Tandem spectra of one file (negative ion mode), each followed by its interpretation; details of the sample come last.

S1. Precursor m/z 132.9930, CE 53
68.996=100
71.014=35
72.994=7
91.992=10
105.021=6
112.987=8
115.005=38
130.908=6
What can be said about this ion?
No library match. Formula: undetermined. The spectrum may be mixed. tR 0.6 min.

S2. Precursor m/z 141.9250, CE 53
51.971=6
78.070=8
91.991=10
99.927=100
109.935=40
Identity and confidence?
Reads as inorganic or metal-containing ion. This scan alone may not settle the call. tR 1.2 min.

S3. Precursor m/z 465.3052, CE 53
79.958=19
96.961=100 HO4S-
97.960=3
Best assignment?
[M-H]- of C27H46O4S; probably cholesterol sulfate, CC(C)CCCC(C)C1CCC2C3CC=C4CC(OS(=O)(=O)O)CCC4(C)C3CCC12C or a near isomer. Class: Steroids and steroid derivatives. This scan alone may not settle the call. tR 0.8 min.
Chance of each structure for C27H46O4S [M-H]-: cholesterol sulfate, CC(C)CCCC(C)C1CCC2C3CC=C4CC(OS(=O)(=O)O)CCC4(C)C3CCC12C (0.46); other (0.54)

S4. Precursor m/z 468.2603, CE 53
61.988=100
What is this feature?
Ion formula probably C24H38NO8-. tR 1.2 min.

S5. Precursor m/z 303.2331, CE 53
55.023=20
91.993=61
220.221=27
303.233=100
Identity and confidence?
Ion formula probably C20H31O2-. This scan alone may not settle the call. tR 0.9 min.

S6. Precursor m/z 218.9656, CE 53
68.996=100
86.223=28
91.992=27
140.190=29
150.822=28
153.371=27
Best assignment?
Ion formula probably C3H2ClF6O2-. This scan alone may not settle the call. Some main peaks are unassigned, so the spectrum may be mixed. tR 0.7 min.

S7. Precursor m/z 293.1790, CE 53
79.958=25
91.990=7
95.953=4
96.961=100 HO4S-
293.180=11 precursor
Best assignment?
[M-H]- of C14H30O4S; a weak lead is Myristyl sulfate, CCCCCCCCCCCCCCOS(=O)(=O)O or something close to it. This scan alone may not settle the call. tR 0.8 min.
Chance of each structure for C14H30O4S [M-H]-: Myristyl sulfate, CCCCCCCCCCCCCCOS(=O)(=O)O (0.42); sodium-tetradecyl-sulfate, CCCCC(CC)CCC(CC(C)C)OS(=O)(=O)O (0.13); 7-methyltridecyl hydrogen sulfate, CCCCCCC(C)CCCCCCOS(=O)(=O)O (0.06); 5-methyltridecyl hydrogen sulfate, CCCCCCCCC(C)CCCCOS(=O)(=O)O (0.04); 6-methyltridecyl hydrogen sulfate, CCCCCCCC(C)CCCCCOS(=O)(=O)O (0.04); other (0.31)

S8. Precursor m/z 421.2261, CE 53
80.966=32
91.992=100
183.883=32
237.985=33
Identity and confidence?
Ion formula probably C20H37O7S-. This scan alone may not settle the call. tR 0.8 min.

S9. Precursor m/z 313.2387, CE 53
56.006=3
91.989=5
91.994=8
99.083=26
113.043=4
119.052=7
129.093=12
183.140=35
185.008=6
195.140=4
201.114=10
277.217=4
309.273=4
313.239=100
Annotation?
The ion is C18H33O4-. tR 1.0 min.

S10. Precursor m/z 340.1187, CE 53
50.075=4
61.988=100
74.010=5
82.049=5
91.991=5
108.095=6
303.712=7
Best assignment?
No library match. Tentative formulas, best first: C19H18NO5- (52% of fragment height). tR 1.1 min.

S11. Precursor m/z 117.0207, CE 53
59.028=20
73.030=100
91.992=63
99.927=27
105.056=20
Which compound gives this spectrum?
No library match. Formula: undetermined. tR 1.1 min.

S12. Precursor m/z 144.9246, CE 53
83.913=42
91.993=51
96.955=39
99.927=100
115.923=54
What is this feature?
Reads as inorganic or metal-containing ion. tR 1.1 min.

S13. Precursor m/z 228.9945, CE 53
68.996=100 CF3-
112.987=30
182.990=9 C3HF6O2- loss of CH2O2
Identity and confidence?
Ion formula probably C4H3F6O4-. tR 0.8 min.

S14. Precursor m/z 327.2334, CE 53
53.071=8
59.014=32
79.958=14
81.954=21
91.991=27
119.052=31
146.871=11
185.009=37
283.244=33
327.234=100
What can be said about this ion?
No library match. Formula: undetermined. Losses from the precursor: CO2 to 283.244. tR 0.9 min.

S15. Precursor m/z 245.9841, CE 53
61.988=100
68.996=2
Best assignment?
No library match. Tentative formulas, best first: C4H9NO7PS- (63% of fragment height). tR 1.3 min.

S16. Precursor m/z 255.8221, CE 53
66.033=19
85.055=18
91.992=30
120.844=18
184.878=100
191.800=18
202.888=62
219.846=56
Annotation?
Reads as inorganic or metal-containing ion. tR 0.7 min.

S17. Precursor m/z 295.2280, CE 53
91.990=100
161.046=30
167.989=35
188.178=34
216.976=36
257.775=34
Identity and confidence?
Ion formula probably C18H31O3-. Some main peaks are unassigned, so the spectrum may be mixed. tR 1.0 min.

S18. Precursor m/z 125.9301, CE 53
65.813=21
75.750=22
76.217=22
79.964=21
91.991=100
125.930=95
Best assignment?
Reads as inorganic or metal-containing ion. This scan alone may not settle the call. tR 1.2 min.

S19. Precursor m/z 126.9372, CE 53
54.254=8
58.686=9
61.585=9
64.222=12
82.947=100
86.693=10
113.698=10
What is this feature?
Reads as inorganic or metal-containing ion. This scan alone may not settle the call. tR 1.1 min.

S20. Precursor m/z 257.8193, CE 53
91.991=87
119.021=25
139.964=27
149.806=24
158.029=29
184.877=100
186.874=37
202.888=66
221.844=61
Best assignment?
Reads as inorganic or metal-containing ion. tR 0.8 min.

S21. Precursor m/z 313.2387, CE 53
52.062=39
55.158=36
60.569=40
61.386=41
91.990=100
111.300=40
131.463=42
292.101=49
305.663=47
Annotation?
Ion formula probably C18H33O4-. Some main peaks are unassigned, so the spectrum may be mixed. tR 1.0 min.

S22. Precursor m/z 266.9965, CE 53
54.079=49
79.958=43
80.965=100 HO3S-
98.957=67
Annotation?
Ion formula probably C11H7O6S-. tR 0.8 min.

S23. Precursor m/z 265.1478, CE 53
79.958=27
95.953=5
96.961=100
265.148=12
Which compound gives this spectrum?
Reads as inorganic or metal-containing ion. This scan alone may not settle the call. tR 0.8 min.

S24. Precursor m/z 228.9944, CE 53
68.996=100 CF3-
112.987=28
182.990=7 C3HF6O2- loss of CH2O2
What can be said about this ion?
Ion formula probably C4H3F6O4-. tR 1.2 min.

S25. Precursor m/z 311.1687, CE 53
60.086=3
77.888=3
79.958=45
87.045=4
91.988=7
91.994=12
119.052=68
133.067=8
183.013=100 C8H7O3S-
184.020=7
197.028=10 C9H9O3S-
223.171=10 C14H23O2- loss of C3H4OS
311.169=59 precursor
Best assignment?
[M-H]- of C17H28O3S; probably C11-LAS, CCCCCCC(CCCC)c1ccc(S(=O)(=O)O)cc1 or a near isomer. The spectrum may be mixed. tR 1.0 min.
Chance of each structure for C17H28O3S [M-H]-: 4-undecan-3-ylbenzenesulfonic acid, CCCCCCCCC(CC)c1ccc(S(=O)(=O)O)cc1 (0.10); C11-LAS, CCCCCCC(CCCC)c1ccc(S(=O)(=O)O)cc1 (0.07); 4-undecan-6-ylbenzenesulfonic acid, CCCCCC(CCCCC)c1ccc(S(=O)(=O)O)cc1 (0.05); 4-undecan-2-ylbenzenesulfonic acid, CCCCCCCCCC(C)c1ccc(S(=O)(=O)O)cc1 (0.04); other (0.74)

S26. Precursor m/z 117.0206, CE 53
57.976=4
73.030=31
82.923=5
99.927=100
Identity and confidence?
Reads as inorganic or metal-containing ion. The spectrum may be mixed. tR 0.6 min.

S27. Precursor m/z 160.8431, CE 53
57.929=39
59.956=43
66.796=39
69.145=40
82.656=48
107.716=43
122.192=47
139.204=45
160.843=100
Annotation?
Reads as inorganic or metal-containing ion. This scan alone may not settle the call. tR 0.6 min.

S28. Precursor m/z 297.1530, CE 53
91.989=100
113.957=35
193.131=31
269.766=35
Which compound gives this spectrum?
The ion is C16H25O3S-. This scan alone may not settle the call. Some main peaks are unassigned, so the spectrum may be mixed. tR 1.0 min.

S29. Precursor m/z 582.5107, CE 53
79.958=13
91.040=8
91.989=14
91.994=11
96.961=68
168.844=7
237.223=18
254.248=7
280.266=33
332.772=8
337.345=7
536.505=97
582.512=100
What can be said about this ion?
The ion is C35H68NO5-. tR 0.9 min.

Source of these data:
MS platform: Thermo Q Exactive Orbitrap
Run details: run type: pooled QC; material: Duodenum; chromatography: HILIC; Merck SeQuant ZIC-HILIC (150 x 2.1 mm, 5 µm)
Study: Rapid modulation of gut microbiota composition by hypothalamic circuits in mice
